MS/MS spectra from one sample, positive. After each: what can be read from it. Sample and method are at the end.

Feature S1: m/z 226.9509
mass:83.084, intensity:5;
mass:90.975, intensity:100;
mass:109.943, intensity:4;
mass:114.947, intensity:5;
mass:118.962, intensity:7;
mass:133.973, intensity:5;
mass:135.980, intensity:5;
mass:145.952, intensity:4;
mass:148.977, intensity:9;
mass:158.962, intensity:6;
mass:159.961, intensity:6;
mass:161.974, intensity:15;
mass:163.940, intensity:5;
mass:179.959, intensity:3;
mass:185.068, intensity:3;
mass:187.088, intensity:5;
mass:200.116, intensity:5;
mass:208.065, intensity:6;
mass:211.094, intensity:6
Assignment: Reads as salt cluster ion (C3HO4F3Na3+). This scan alone may not settle the call. Elutes at 9.9 min.

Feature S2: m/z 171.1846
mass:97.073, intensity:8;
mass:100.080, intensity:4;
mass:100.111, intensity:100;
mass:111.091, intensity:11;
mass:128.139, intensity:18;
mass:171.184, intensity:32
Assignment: Ion C10H23N2+, likely [M+H]+ of C10H22N2; structure open. This scan alone may not settle the call. Elutes at 10.0 min.
Peak assignments: 171.184: precursor; 100.111: C6H14N+ (C4H9N lost)

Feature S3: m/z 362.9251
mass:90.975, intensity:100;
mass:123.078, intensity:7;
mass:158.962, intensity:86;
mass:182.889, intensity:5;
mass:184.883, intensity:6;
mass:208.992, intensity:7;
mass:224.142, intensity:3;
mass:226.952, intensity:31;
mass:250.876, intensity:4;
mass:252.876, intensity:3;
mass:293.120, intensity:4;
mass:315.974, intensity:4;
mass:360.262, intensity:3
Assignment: Reads as inorganic or metal-containing ion. Elutes at 10.0 min.

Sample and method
Mass spectrometer: maXis 4G
Study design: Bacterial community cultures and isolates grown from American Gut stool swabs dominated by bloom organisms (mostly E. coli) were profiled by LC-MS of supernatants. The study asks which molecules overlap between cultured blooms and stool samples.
This injection: run type: blank
Title: AMG Bloom Attack
